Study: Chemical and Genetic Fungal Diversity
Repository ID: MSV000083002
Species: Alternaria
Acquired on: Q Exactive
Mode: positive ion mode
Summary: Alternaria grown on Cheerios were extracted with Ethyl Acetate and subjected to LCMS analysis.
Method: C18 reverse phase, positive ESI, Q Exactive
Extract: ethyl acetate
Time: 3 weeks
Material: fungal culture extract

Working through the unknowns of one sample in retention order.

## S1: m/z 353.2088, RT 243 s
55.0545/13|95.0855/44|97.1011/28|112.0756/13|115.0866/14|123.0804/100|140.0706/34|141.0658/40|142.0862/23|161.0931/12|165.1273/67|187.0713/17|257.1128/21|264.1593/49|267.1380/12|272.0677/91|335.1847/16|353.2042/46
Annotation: Ion formula C21H30NaO3+; adduct and structure open. This ion alone may not settle the call.

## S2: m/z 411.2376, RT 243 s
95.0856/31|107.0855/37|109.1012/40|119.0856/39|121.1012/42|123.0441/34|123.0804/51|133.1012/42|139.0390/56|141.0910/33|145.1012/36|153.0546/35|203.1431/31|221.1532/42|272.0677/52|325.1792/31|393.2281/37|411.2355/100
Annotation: C22H35O7+; most likely C22H34O7 as [M+H]+. No structure assigned.
Peak assignments: 95.0856 = C7H11+ | 107.0855 = C8H11+ | 109.1012 = C8H13+ | 119.0856 = C9H11+ | 123.0441 = C7H7O2+ | 123.0804 = C8H11O+ | 133.1012 = C10H13+ | 139.0390 = C7H7O3+ | 141.0910 = C8H13O2+ | 145.1012 = C11H13+ | 153.0546 = C8H9O3+ | 203.1431 = C14H19O+ | 221.1532 = C14H21O2+ | 325.1792 = C21H25O3+ (CH10O4 lost) | 393.2281 = C22H33O6+ (H2O lost) | 411.2355 = precursor

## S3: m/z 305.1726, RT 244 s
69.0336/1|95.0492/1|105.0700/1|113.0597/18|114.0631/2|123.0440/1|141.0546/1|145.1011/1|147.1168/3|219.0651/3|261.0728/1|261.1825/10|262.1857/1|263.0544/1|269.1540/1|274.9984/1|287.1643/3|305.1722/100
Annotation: Tentative composition C16H26NaO4+.
Peak assignments: 69.0336 = C4H5O+ | 95.0492 = C6H7O+ | 105.0700 = C8H9+ | 113.0597 = C6H9O2+ | 123.0440 = C7H7O2+ | 141.0546 = C7H9O3+ | 145.1011 = C11H13+ | 147.1168 = C11H15+ | 261.1825 = C15H26NaO2+ (CO2 lost) | 305.1722 = precursor

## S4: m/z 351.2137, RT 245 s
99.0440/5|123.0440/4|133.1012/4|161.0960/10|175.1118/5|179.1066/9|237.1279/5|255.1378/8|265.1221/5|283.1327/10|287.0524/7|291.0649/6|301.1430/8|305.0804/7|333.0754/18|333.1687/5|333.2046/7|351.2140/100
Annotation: C18H32NaO5+; most likely C18H32O5 as [M+Na]+. No structure assigned.

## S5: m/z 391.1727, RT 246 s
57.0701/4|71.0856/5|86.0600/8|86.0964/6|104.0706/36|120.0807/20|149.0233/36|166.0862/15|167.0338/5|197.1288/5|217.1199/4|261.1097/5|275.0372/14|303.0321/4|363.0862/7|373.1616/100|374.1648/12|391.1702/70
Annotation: Losses from the precursor: H2O to 373.1616. By mass alone: 166.0862 C9H12NO2+, 120.0807 C8H10N+, 104.0706 C4H10NO2+, 86.0964 C5H12N+, 86.0600 C4H8NO+, 71.0856 C5H11+.

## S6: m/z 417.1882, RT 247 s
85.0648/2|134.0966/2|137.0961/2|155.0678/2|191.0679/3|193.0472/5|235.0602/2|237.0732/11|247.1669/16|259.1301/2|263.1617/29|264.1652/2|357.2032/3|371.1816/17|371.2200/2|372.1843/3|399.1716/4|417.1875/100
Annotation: C21H30NaO7+; most likely C21H30O7 as [M+Na]+. No structure assigned.
Peak assignments: 85.0648 = C5H9O+ | 137.0961 = C9H13O+ | 155.0678 = C6H12NaO3+ | 191.0679 = C9H12NaO3+ | 193.0472 = C8H10NaO4+ | 235.0602 = C12H11O5+ | 237.0732 = C10H14NaO5+ | 247.1669 = C14H24NaO2+ | 259.1301 = C14H20NaO3+ | 263.1617 = C14H24NaO3+ | 417.1875 = precursor

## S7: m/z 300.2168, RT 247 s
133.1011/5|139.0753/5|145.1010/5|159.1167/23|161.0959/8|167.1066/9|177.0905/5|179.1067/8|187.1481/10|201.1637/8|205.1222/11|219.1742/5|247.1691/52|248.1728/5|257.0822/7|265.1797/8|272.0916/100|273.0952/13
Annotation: Tentative composition C16H30NO4+. Some main peaks are unassigned, so the spectrum may be mixed.

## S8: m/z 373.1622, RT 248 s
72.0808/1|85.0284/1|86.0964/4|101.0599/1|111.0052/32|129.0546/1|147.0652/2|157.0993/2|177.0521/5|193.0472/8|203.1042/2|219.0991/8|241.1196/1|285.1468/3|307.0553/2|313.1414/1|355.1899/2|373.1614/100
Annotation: By mass alone: 147.0652 C6H11O4+, 86.0964 C5H12N+.

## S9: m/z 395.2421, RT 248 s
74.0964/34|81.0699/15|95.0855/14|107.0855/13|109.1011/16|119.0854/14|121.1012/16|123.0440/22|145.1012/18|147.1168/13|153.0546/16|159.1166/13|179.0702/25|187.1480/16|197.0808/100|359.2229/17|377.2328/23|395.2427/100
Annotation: Tentative composition C22H35O6+.
Peak assignments: 81.0699 = C6H9+ | 95.0855 = C7H11+ | 107.0855 = C8H11+ | 109.1011 = C8H13+ | 119.0854 = C9H11+ | 123.0440 = C7H7O2+ | 145.1012 = C11H13+ | 147.1168 = C11H15+ | 153.0546 = C8H9O3+ | 159.1166 = C12H15+ | 179.0702 = C10H11O3+ | 187.1480 = C14H19+ | 197.0808 = C10H13O4+ | 377.2328 = C22H33O5+ (H2O lost) | 395.2427 = precursor

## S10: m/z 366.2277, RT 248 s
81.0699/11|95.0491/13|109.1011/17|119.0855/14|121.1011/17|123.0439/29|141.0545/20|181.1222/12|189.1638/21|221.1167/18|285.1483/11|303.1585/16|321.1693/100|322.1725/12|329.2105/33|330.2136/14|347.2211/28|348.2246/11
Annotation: C20H32NO5+; most likely C20H28O5 as [M+NH4]+. No structure assigned.
Peak assignments: 81.0699 = C6H9+ | 95.0491 = C6H7O+ | 109.1011 = C8H13+ | 119.0855 = C9H11+ | 123.0439 = C7H7O2+ | 141.0545 = C7H9O3+ | 181.1222 = C11H17O2+ | 189.1638 = C14H21+ | 221.1167 = C13H17O3+ | 285.1483 = C18H21O3+ (C2H11NO2 lost) | 303.1585 = C18H23O4+ (C2H9NO lost) | 321.1693 = C18H25O5+ (C2H7N lost)

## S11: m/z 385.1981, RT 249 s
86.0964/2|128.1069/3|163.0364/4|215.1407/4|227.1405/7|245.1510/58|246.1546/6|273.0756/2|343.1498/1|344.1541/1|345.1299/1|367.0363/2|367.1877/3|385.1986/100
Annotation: C21H30NaO5+; most likely C21H30O5 as [M+Na]+. No structure assigned.
Peak assignments: 163.0364 = C7H8NaO3+ | 215.1407 = C13H20NaO+ | 227.1405 = C14H20NaO+ | 245.1510 = C14H22NaO2+ | 367.1877 = C21H28NaO4+ (H2O lost) | 385.1986 = precursor
Chance of each structure for C21H30O5 [M+Na]+: Talarolutin A, CC1CC(=O)C2=C(O1)OC1(C)CCC3C(C)(C)C(O)CC(=O)C3(C)C1C2 0.09 | CC1CC(=O)C2=C(O1)OC1(C)CCC3(O)C(C)(C)CCC(=O)C3(C)C1C2 0.06 | other 0.85

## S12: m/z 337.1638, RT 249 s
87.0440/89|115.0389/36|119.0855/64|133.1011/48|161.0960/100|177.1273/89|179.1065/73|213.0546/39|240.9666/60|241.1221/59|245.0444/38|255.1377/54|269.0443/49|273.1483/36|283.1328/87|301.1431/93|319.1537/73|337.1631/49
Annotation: C18H25O6+; most likely C18H24O6 as [M+H]+. No structure assigned.
Peak assignments: 87.0440 = C4H7O2+ | 115.0389 = C5H7O3+ | 119.0855 = C9H11+ | 133.1011 = C10H13+ | 161.0960 = C11H13O+ | 177.1273 = C12H17O+ | 179.1065 = C11H15O2+ | 241.1221 = C16H17O2+ (C2H8O4 lost) | 255.1377 = C17H19O2+ (CH6O4 lost) | 273.1483 = C17H21O3+ (CH2O2 + H2O lost) | 283.1328 = C18H19O3+ (3 H2O lost) | 301.1431 = C18H21O4+ (2 H2O lost) | 319.1537 = C18H23O5+ (H2O lost) | 337.1631 = precursor
Chance of each structure for C18H24O6 [M+H]+: Dihydrotetrodecamycin, CC1OC(=O)C2=C1OC1C(O)C3(O)CCCCC3C(C)(C2=O)C1C 0.05 | CC(CCC(=O)O)C1=CCC2(C)OC3=C(CC12)C(=O)C(O)CC3O (in silico) 0.03 | other 0.92

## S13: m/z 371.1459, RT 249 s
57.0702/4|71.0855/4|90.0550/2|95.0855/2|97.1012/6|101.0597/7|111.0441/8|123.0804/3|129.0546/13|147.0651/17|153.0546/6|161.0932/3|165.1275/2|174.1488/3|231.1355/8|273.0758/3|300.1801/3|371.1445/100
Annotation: By mass alone: 174.1488 C9H20NO2+, 165.1275 C11H17O+, 153.0546 C8H9O3+, 147.0651 C6H11O4+, 129.0546 C6H9O3+, 123.0804 C8H11O+, 111.0441 C6H7O2+, 101.0597 C5H9O2+, 97.1012 C7H13+, 95.0855 C7H11+, 90.0550 C3H8NO2+, 71.0855 C5H11+, 57.0702 C4H9+.

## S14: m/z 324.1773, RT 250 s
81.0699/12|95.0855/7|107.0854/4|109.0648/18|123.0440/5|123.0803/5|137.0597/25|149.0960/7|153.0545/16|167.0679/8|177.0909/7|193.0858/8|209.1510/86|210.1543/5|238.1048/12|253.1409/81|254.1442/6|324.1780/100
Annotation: C15H27NNaO5+; most likely C15H27NO5 as [M+Na]+. No structure assigned. A better scan would help confirm this.
Peak assignments: 81.0699 = C6H9+ | 95.0855 = C7H11+ | 107.0854 = C8H11+ | 109.0648 = C7H9O+ | 123.0440 = C7H7O2+ | 123.0803 = C8H11O+ | 137.0597 = C8H9O2+ | 149.0960 = C10H13O+ | 153.0545 = C8H9O3+ | 167.0679 = C7H12NaO3+ | 177.0909 = C11H13O2+ | 209.1510 = C11H22NaO2+ | 238.1048 = C10H17NNaO4+ (C5H10O lost) | 253.1409 = C12H22NaO4+ (C3H5NO lost) | 324.1780 = precursor

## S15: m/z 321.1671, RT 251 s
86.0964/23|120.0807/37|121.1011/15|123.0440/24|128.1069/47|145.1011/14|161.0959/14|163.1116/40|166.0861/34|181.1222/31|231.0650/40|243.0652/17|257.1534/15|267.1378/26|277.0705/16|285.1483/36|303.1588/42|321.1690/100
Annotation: By mass alone: 163.1116 C11H15O+, 145.1011 C11H13+, 128.1069 C7H14NO+, 123.0440 C7H7O2+, 120.0807 C8H10N+, 86.0964 C5H12N+.
